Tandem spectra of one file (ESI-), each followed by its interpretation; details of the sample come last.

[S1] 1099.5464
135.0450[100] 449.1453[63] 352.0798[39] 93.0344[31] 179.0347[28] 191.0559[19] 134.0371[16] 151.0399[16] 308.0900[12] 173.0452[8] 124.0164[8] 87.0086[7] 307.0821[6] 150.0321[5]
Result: Ion formula probably C58H83O20-. Estimated probability 0.87. Collision energy 27.5.
Annotated peaks: m/z 449.1453 C22H25O10-; m/z 352.0798 C16H16O9-•; m/z 308.0900 C15H16O7-•; m/z 307.0821 C15H15O7-; m/z 191.0559 C7H11O6-; m/z 179.0347 C9H7O4-; m/z 173.0452 C7H9O5-; m/z 151.0399 C8H7O3-; m/z 135.0450 C8H7O2-; m/z 134.0371 C8H6O2-•; m/z 93.0344 C6H5O-; m/z 87.0086 C3H3O3-

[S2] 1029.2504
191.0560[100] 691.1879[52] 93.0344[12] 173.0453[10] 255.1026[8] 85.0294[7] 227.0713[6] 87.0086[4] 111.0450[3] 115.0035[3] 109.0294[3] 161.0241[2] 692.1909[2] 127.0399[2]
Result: Ion formula probably C47H49O26-. Estimated probability 0.83. Collision energy 27.5.
Annotated peaks: m/z 691.1879 C32H35O17-; m/z 255.1026 C16H15O3-; m/z 227.0713 C14H11O3-; m/z 191.0560 C7H11O6-; m/z 173.0453 C7H9O5-; m/z 93.0344 C6H5O-; m/z 85.0294 C4H5O2-

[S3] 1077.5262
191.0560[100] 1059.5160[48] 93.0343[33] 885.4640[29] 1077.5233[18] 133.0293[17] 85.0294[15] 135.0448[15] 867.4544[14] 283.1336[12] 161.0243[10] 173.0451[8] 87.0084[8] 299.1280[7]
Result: Losses from the precursor: H2O to 1059.5160. Fragments with one fitting formula: 93.0343 C6H5O-, 87.0084 C3H3O3-, 85.0294 C4H5O2-. Possible markers: 93.0343 (phenolate). No formula scored well. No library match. Collision energy 27.5.

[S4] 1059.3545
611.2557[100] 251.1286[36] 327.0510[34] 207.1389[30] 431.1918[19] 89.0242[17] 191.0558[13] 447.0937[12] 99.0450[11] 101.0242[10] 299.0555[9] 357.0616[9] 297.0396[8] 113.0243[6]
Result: Fragments with one fitting formula: 113.0243 C5H5O3-, 101.0242 C4H5O3-, 99.0450 C5H7O2-, 89.0242 C3H5O3-. Possible markers: 89.0242 (lactate). No formula scored well. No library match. Collision energy 27.5.

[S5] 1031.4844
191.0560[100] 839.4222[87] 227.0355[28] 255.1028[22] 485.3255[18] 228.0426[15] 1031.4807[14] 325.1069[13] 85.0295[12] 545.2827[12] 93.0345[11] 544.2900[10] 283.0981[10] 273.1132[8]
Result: Fragments with one fitting formula: 93.0345 C6H5O-, 85.0295 C4H5O2-. No formula scored well. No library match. Collision energy 27.5.

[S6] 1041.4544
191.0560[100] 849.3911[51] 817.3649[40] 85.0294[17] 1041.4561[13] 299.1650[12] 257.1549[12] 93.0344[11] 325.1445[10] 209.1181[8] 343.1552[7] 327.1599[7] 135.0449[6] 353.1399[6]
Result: Fragments with one fitting formula: 93.0344 C6H5O-, 85.0294 C4H5O2-. No formula scored well. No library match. Collision energy 27.5.

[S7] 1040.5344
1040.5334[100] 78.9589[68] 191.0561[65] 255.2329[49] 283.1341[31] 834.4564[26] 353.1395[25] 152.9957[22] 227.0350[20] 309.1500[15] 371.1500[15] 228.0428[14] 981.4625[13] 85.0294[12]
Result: Losses from the precursor: C3H9N to 981.4625. Fragments with one fitting formula: 85.0294 C4H5O2-. No formula scored well. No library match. Collision energy 27.5.

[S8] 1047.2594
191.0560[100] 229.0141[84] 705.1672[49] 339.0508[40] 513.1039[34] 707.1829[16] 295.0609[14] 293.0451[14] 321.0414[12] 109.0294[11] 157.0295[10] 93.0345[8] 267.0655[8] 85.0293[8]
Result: Fragments with one fitting formula: 109.0294 C6H5O2-, 93.0345 C6H5O-, 85.0293 C4H5O2-. No formula scored well. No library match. Collision energy 27.5.

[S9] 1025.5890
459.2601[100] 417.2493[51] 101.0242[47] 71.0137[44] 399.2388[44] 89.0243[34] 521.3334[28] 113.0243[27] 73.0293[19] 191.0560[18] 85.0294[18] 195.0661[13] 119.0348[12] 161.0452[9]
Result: Fragments with one fitting formula: 161.0452 C6H9O5-, 119.0348 C4H7O4-, 113.0243 C5H5O3-, 101.0242 C4H5O3-, 89.0243 C3H5O3-, 85.0294 C4H5O2-, 73.0293 C3H5O2-, 71.0137 C3H3O2-. Possible markers: 113.0243 (hexuronic acid or hexose fragment), 89.0243 (lactate). No formula scored well. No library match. Collision energy 27.5.

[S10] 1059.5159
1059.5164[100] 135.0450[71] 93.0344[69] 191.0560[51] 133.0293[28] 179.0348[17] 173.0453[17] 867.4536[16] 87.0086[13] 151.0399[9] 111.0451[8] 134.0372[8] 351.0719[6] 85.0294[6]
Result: Fragments with one fitting formula: 111.0451 C6H7O2-, 93.0344 C6H5O-, 87.0086 C3H3O3-, 85.0294 C4H5O2-. Possible markers: 93.0344 (phenolate). No formula scored well. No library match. Collision energy 27.5.

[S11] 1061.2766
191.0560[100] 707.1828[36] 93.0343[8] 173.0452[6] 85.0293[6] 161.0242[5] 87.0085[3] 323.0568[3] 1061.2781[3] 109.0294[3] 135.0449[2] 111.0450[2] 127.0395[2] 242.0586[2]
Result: Fragments with one fitting formula: 93.0343 C6H5O-, 85.0293 C4H5O2-. No formula scored well. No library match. Collision energy 27.5.

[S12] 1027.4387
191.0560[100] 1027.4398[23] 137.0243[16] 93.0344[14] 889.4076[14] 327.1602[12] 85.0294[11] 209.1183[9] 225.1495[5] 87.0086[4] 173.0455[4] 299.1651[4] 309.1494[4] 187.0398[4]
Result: Fragments with one fitting formula: 93.0344 C6H5O-, 85.0294 C4H5O2-. No formula scored well. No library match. Collision energy 27.5.

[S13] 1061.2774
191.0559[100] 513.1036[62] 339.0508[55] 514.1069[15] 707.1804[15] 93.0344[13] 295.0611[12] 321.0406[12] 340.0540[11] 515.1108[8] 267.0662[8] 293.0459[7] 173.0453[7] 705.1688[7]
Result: Fragments with one fitting formula: 93.0344 C6H5O-. No formula scored well. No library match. Collision energy 27.5.

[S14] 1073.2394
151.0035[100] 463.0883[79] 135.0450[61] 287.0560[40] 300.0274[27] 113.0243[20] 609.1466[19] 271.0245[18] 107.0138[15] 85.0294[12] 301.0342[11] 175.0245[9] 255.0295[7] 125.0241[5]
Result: Ion formula probably C48H49O28-. Likely class: Flavonoids. Estimated probability 0.61. Collision energy 27.5.
Annotated peaks: m/z 609.1466 C27H29O16-; m/z 463.0883 C21H19O12-; m/z 301.0342 C15H9O7-; m/z 300.0274 C15H8O7-•; m/z 287.0560 C15H11O6-; m/z 175.0245 C6H7O6-; m/z 135.0450 C8H7O2-; m/z 125.0241 C6H5O3-; m/z 113.0243 C5H5O3-; m/z 85.0294 C4H5O2-

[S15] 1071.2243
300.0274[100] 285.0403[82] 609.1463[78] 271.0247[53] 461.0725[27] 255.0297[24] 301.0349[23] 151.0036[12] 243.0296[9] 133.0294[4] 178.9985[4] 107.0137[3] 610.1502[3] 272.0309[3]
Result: Ion formula probably C48H47O28-. Estimated probability 0.76. Collision energy 27.5.
Annotated peaks: m/z 609.1463 C27H29O16-; m/z 461.0725 C21H17O12-; m/z 301.0349 C15H9O7-; m/z 300.0274 C15H8O7-•; m/z 285.0403 C15H9O6-; m/z 243.0296 C13H7O5-; m/z 133.0294 C8H5O2-

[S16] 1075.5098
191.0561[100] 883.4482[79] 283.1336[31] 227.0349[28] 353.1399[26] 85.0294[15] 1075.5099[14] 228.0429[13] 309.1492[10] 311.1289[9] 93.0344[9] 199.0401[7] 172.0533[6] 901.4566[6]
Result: Fragments with one fitting formula: 93.0344 C6H5O-, 85.0294 C4H5O2-. No formula scored well. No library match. Collision energy 27.5.

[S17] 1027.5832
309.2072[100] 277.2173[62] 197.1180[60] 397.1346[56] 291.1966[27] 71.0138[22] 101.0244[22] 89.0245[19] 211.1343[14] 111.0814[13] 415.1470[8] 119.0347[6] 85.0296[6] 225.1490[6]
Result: Fragments with one fitting formula: 119.0347 C4H7O4-, 111.0814 C7H11O-, 101.0244 C4H5O3-, 89.0245 C3H5O3-, 85.0296 C4H5O2-, 71.0138 C3H3O2-. Possible markers: 89.0245 (lactate). No formula scored well. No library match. Collision energy 27.5.

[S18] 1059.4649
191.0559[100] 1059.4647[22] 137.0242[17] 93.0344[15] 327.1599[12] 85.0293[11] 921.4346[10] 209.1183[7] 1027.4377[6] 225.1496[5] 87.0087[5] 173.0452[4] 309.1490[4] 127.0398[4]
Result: Fragments with one fitting formula: 93.0344 C6H5O-, 85.0293 C4H5O2-. No formula scored well. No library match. Collision energy 27.5.

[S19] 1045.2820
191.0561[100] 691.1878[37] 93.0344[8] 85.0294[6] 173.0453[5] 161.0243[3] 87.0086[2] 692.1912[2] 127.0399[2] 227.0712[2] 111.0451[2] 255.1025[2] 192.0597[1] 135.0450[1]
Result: Fragments with one fitting formula: 93.0344 C6H5O-, 85.0294 C4H5O2-. No formula scored well. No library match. Collision energy 27.5.

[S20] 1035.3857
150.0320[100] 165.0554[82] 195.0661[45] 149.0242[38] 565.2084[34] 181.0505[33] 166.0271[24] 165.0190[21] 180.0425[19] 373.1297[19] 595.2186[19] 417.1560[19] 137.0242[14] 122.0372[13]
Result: Ion C53H63O21-, likely [M+HCOO]- of C52H62O19; structure open. Estimated probability 0.79. Collision energy 27.5.
Annotated peaks: m/z 595.2186 C32H35O11-; m/z 417.1560 C22H25O8-; m/z 373.1297 C20H21O7-; m/z 195.0661 C10H11O4-; m/z 181.0505 C9H9O4-; m/z 180.0425 C9H8O4-•; m/z 166.0271 C8H6O4-•; m/z 165.0554 C9H9O3-; m/z 165.0190 C8H5O4-; m/z 150.0320 C8H6O3-•; m/z 149.0242 C8H5O3-; m/z 137.0242 C7H5O3-; m/z 122.0372 C7H6O2-•

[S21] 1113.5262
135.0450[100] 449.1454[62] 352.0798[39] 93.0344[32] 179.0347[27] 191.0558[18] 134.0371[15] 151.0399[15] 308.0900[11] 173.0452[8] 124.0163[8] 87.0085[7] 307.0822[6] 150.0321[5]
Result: Fragments with one fitting formula: 93.0344 C6H5O-, 87.0085 C3H3O3-. Possible markers: 93.0344 (phenolate). No formula scored well. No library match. Collision energy 27.5.

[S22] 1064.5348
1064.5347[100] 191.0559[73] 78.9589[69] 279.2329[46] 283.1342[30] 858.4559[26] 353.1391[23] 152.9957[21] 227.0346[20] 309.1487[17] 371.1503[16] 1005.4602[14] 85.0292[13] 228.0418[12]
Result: Losses from the precursor: C3H9N to 1005.4602. Fragments with one fitting formula: 85.0292 C4H5O2-. No formula scored well. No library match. Collision energy 27.5.

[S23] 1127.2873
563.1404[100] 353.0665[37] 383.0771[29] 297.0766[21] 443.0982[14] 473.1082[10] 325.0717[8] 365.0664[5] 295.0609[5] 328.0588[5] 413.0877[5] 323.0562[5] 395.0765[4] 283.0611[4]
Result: Ion formula C52H55O28-; adduct and structure open. Likely class: Flavonoids. Estimated probability 1.00. Collision energy 27.5.
Annotated peaks: m/z 473.1082 C23H21O11-; m/z 443.0982 C22H19O10-; m/z 413.0877 C21H17O9-; m/z 395.0765 C21H15O8-; m/z 383.0771 C20H15O8-; m/z 365.0664 C20H13O7-; m/z 353.0665 C19H13O7-; m/z 325.0717 C18H13O6-; m/z 323.0562 C18H11O6-; m/z 297.0766 C17H13O5-; m/z 295.0609 C17H11O5-

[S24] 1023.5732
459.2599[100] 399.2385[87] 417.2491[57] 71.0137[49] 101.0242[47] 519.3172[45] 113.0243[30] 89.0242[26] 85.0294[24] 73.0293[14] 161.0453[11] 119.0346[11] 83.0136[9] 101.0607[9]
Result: Ion formula probably C50H87O21-. Estimated probability 0.57. Collision energy 27.5.
Annotated peaks: m/z 519.3172 C26H47O10-; m/z 459.2599 C23H39O9-; m/z 417.2491 C21H37O8-; m/z 399.2385 C21H35O7-; m/z 161.0453 C6H9O5-; m/z 119.0346 C4H7O4-; m/z 113.0243 C5H5O3-; m/z 101.0607 C5H9O2-; m/z 101.0242 C4H5O3-; m/z 89.0242 C3H5O3-; m/z 85.0294 C4H5O2-; m/z 83.0136 C4H3O2-; m/z 73.0293 C3H5O2-; m/z 71.0137 C3H3O2-

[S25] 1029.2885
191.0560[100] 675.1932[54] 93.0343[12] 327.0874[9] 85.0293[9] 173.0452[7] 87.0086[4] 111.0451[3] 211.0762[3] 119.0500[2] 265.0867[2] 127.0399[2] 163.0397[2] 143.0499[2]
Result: Fragments with one fitting formula: 93.0343 C6H5O-, 85.0293 C4H5O2-. No formula scored well. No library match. Collision energy 27.5.

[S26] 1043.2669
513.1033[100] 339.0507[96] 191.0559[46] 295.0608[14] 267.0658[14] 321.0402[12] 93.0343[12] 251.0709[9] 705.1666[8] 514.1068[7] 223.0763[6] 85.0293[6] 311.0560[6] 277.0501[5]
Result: Ion C48H51O26-, likely [M-H]- of C48H52O26; structure open. Estimated probability 0.77. Collision energy 27.5.
Annotated peaks: m/z 705.1666 C32H33O18-; m/z 513.1033 C25H21O12-; m/z 339.0507 C18H11O7-; m/z 311.0560 C17H11O6-; m/z 295.0608 C17H11O5-; m/z 277.0501 C17H9O4-; m/z 267.0658 C16H11O4-; m/z 251.0709 C16H11O3-; m/z 223.0763 C15H11O2-; m/z 191.0559 C7H11O6-; m/z 93.0343 C6H5O-; m/z 85.0293 C4H5O2-

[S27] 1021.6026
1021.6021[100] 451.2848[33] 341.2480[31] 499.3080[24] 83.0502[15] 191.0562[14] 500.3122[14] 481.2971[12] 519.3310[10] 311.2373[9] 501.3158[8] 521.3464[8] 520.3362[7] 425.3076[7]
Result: Fragments with one fitting formula: 83.0502 C5H7O-. No formula scored well. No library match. Collision energy 27.5.

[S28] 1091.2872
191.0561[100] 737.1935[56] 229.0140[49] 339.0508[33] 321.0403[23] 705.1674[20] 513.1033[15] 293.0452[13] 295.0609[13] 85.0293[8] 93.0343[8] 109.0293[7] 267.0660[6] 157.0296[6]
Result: Fragments with one fitting formula: 109.0293 C6H5O2-, 93.0343 C6H5O-, 85.0293 C4H5O2-. No formula scored well. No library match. Collision energy 27.5.

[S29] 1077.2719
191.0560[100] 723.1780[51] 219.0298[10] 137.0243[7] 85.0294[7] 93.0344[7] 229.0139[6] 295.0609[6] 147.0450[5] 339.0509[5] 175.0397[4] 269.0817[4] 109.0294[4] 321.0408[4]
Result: Fragments with one fitting formula: 93.0344 C6H5O-, 85.0294 C4H5O2-. No formula scored well. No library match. Collision energy 27.5.

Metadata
Study organism: Nerium oleander
Acquired on: Q Exactive
Study: Reference metabolome of Nerium oleander, several tissues, redundant spectra removed
